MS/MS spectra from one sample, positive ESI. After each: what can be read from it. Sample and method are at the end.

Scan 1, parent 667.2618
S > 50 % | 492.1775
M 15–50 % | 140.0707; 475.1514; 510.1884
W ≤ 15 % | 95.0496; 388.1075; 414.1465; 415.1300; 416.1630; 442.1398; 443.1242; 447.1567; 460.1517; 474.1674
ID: Small ions: 140.0707 C7H10NO2+, 95.0496 C6H7O+. Tentative formulas, best first: C33H39N4O11+ (94% of fragment height). RT = 418 s

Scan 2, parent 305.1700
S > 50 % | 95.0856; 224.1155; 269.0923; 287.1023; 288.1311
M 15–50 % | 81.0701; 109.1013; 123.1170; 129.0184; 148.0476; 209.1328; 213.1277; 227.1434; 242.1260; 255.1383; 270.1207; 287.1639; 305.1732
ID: Small ions: 129.0184 C5H5O4+, 123.1170 C9H15+, 109.1013 C8H13+, 95.0856 C7H11+, 81.0701 C6H9+. RT = 449 s

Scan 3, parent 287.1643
S > 50 % | 129.0184; 139.0028; 143.0341; 195.1173 [C15H15+ (loss of C3H8O3)]; 213.1278 [C15H17O+ (loss of C3H6O2)]; 227.1441 [C16H19O+ (loss of C2H4O2)]; 255.1420; 287.1644 [precursor]
M 15–50 % | 101.0235 [C4H5O3+ (loss of C14H18)]; 115.0755 [C6H11O2+ (loss of C12H12O)]; 157.0135; 171.0291; 177.0914 [C11H13O2+ (loss of C7H10O)]; 183.1171 [C14H15+ (loss of C4H8O3)]; 185.0810; 185.1328 [C14H17+ (loss of C4H6O3)]; 209.1330 [C16H17+ (loss of C2H6O3)]; 211.1122 [C15H15O+ (loss of C3H8O2)]
ID: Best ion formula, uncertain: C18H23O3+. RT = 439 s

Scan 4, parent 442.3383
S > 50 % | 117.0548 [C5H9O3+]; 117.0912 [C6H13O2+]
M 15–50 % | 115.0756 [C6H11O2+]; 131.0706 [C6H11O3+]; 175.1333 [C9H19O3+]; 183.1022 [C10H15O3+]; 233.1752 [C12H25O4+]
W ≤ 15 % | 99.0807 [C6H11O+]; 123.0807 [C8H11O+]; 145.0863 [C7H13O3+]; 329.1385; 347.1495; 375.1419; 375.1850; 393.1494; 407.1621; 425.2247; 425.3108 [C21H45O8+ (loss of NH3)]
ID: Tentatively PPG (7), CC(O)COC(C)COC(C)COC(C)COC(C)COC(C)COC(C)CO or a related isomer (C21H44O8, [M+NH4]+). Class: Organooxygen compounds. RT = 426 s.
Structure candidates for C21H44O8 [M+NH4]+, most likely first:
PPG (7), CC(O)COC(C)COC(C)COC(C)COC(C)COC(C)COC(C)CO: 0.39
OCCCOCCCOCCCOCCCOCCCOCCCOCCCO: 0.16
not listed: 0.45

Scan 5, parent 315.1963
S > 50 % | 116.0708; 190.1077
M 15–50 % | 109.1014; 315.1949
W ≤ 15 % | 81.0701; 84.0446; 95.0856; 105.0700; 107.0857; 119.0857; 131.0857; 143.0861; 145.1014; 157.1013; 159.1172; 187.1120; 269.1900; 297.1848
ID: Ion formula C20H27O3+; adduct and structure open. Some main peaks are unassigned, so the spectrum may be mixed. RT = 458 s

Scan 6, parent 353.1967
S > 50 % | 129.0183 [C5H5O4+]; 130.0217; 186.0844
M 15–50 % | 143.0341 [C6H7O4+]; 144.0374; 185.0811 [C9H13O4+ (loss of C10H16O2)]; 217.1228 [C14H17O2+ (loss of C5H12O4)]; 218.1108
W ≤ 15 % | 101.0234 [C4H5O3+]; 111.0077 [C5H3O3+]; 133.0650 [C9H9O+]; 157.1013 [C12H13+ (loss of C7H16O6)]; 171.1169 [C13H15+ (loss of C6H14O6)]; 175.1120 [C12H15O+ (loss of C7H14O5)]; 189.1275 [C13H17O+ (loss of C6H12O5)]; 199.1118; 217.1062; 249.1486 [C15H21O3+ (loss of C4H8O3)]
ID: Best ion formula, uncertain: C19H29O6+. This ion alone may not settle the call. RT = 456 s

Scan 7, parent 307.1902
S > 50 % | 257.1538 [C17H21O2+ (loss of CH6O2)]; 275.1639 [C17H23O3+ (loss of CH4O)]; 289.1794 [C18H25O3+ (loss of H2O)]; 307.1898 [precursor]
M 15–50 % | 105.0700 [C8H9+]; 115.0754 [C6H11O2+ (loss of C12H16O2)]; 133.1012 [C10H13+ (loss of C8H14O4)]; 145.1013 [C11H13+ (loss of C7H14O4)]; 159.1170 [C12H15+ (loss of C6H12O4)]; 165.0912 [C10H13O2+ (loss of C8H14O2)]; 169.1013; 187.1119 [C13H15O+ (loss of C5H12O3)]; 197.1327 [C15H17+ (loss of C3H10O4)]; 211.1485 [C16H19+ (loss of C2H8O4)]; 215.1074; 215.1432 [C15H19O+ (loss of C3H8O3)]; 229.1588 [C16H21O+ (loss of C2H6O3)]; 239.1434 [C17H19O+ (loss of CH8O3)]
ID: Best ion formula, uncertain: C18H27O4+. This scan alone may not settle the call. RT = 473 s

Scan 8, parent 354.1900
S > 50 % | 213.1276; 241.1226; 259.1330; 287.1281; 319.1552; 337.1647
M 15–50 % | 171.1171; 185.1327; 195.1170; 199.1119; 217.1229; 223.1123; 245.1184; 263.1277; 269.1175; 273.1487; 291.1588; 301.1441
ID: Probably not a sample metabolite as such: calcium adduct ion, CaC18H34O2S+. RT = 460 s

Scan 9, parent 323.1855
S > 50 % | 227.1434 [C16H19O+ (loss of C2H8O4)]; 229.1590 [C16H21O+ (loss of C2H6O4)]; 245.1536 [C16H21O2+ (loss of C2H6O3)]; 255.1379 [C17H19O2+ (loss of CH8O3)]; 273.1474
M 15–50 % | 105.0714; 119.0856 [C9H11+]; 131.0856 [C10H11+ (loss of C8H16O5)]; 145.1013 [C11H13+ (loss of C7H14O5)]; 157.1013 [C12H13+ (loss of C6H14O5)]; 159.0807 [C11H11O+ (loss of C7H16O4)]; 169.1013 [C13H13+ (loss of C5H14O5)]; 185.1328 [C14H17+ (loss of C4H10O5)]; 199.1485 [C15H19+ (loss of C3H8O5)]; 209.1328 [C16H17+ (loss of C2H10O5)]; 211.1484 [C16H19+ (loss of C2H8O5)]; 291.1588 [C17H23O4+ (loss of CH4O)]; 323.1822 [precursor]
ID: Ion C18H27O5+, likely [M+H]+ of C18H26O5; structure open. RT = 459 s

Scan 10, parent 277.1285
S > 50 % | 129.0179 [C5H5O4+ (loss of C7H16O3)]; 143.0336 [C6H7O4+ (loss of C6H14O3)]
M 15–50 % | 101.0232 [C4H5O3+ (loss of C8H16O4)]; 185.0805 [C9H13O4+ (loss of C3H8O3)]
W ≤ 15 % | 119.0337 [C4H7O4+ (loss of C8H14O3)]; 139.0023
ID: Tentatively CCCCOC(=O)CC(O)(CC(=O)OC)C(=O)OC (C12H20O7, [M+H]+). Class: Carboxylic acids and derivatives. RT = 428 s.
Structure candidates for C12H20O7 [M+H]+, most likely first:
CCCCOC(=O)CC(O)(CC(=O)OC)C(=O)OC: 0.50
not listed: 0.50

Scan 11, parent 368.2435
S > 50 % | 143.0705 [C7H11O3+]; 161.0812 [C7H13O4+]; 273.1487 [C17H21O3+ (loss of C3H13NO2)]
M 15–50 % | 157.1014 [C12H13+]; 171.1171 [C13H15+ (loss of C7H19NO5)]; 185.1326 [C14H17+ (loss of C6H17NO5)]; 199.1120 [C14H15O+ (loss of C6H19NO4)]; 227.1074; 227.1429; 231.1381; 245.1539; 255.1382 [C17H19O2+ (loss of C3H15NO3)]; 259.1333; 291.1591 [C17H23O4+ (loss of C3H11NO)]; 301.1435; 305.1745 [C18H25O4+ (loss of C2H9NO)]; 319.1541; 323.1854 [C18H27O5+ (loss of C2H7N)]
ID: Ion C20H34NO5+, likely [M+NH4]+ of C20H30O5; structure open. RT = 476 s

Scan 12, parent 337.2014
S > 50 % | 123.1170 [C9H15+]; 130.0865; 157.1015 [C12H13+ (loss of C7H16O5)]; 190.1078; 213.1277; 217.1226 [C14H17O2+ (loss of C5H12O3)]; 227.1432 [C16H19O+ (loss of C3H10O4)]; 235.1331 [C14H19O3+ (loss of C5H10O2)]; 241.1227 [C16H17O2+ (loss of C3H12O3)]; 255.1383 [C17H19O2+ (loss of C2H10O3)]; 259.1333 [C16H19O3+ (loss of C3H10O2)]; 273.1488 [C17H21O3+ (loss of C2H8O2)]; 287.1279; 287.1644 [C18H23O3+ (loss of CH6O2)]; 337.2012 [precursor]
M 15–50 % | 151.0756 [C9H11O2+ (loss of C10H18O3)]; 171.1172 [C13H15+ (loss of C6H14O5)]; 245.1176
ID: Ion C19H29O5+, likely [M+H]+ of C19H28O5; structure open. RT = 445 s

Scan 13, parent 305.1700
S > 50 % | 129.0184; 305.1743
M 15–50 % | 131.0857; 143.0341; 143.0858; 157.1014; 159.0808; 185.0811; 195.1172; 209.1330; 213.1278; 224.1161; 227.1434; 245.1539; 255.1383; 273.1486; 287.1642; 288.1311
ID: Small ions: 157.1014 C12H13+, 143.0858 C11H11+, 143.0341 C6H7O4+, 131.0857 C10H11+, 129.0184 C5H5O4+. RT = 443 s

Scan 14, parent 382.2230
S > 50 % | 115.0753 [C6H11O2+]; 199.1479 [C15H19+ (loss of C5H13NO6)]; 213.1271; 227.1429
M 15–50 % | 131.0854 [C10H11+]; 143.0854 [C11H11+]; 145.1011 [C11H13+]; 157.1011 [C12H13+]; 183.1167 [C14H15+ (loss of C6H17NO6)]; 185.0963 [C13H13O+ (loss of C7H19NO5)]; 185.1323 [C14H17+ (loss of C6H15NO6)]; 195.1167 [C15H15+ (loss of C5H17NO6)]; 199.1116 [C14H15O+ (loss of C6H17NO5)]; 209.1324 [C16H17+ (loss of C4H15NO6)]; 237.1272 [C17H17O+ (loss of C3H15NO5)]; 245.1533 [C16H21O2+ (loss of C4H11NO4)]; 255.1376 [C17H19O2+ (loss of C3H13NO4)]; 273.1481 [C17H21O3+ (loss of C3H11NO3)]
ID: Ion C20H32NO6+, likely [M+NH4]+ of C20H28O6; structure open. RT = 473 s

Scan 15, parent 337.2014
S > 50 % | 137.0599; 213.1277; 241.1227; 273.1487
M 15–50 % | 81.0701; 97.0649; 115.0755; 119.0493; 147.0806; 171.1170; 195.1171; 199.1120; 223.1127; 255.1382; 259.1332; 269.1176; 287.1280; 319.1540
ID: Probably not a sample metabolite as such: calcium adduct ion, CaC13H33N2O5+. RT = 437 s

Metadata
Source given for the study: environmental samples
MS platform: Q Exactive
Run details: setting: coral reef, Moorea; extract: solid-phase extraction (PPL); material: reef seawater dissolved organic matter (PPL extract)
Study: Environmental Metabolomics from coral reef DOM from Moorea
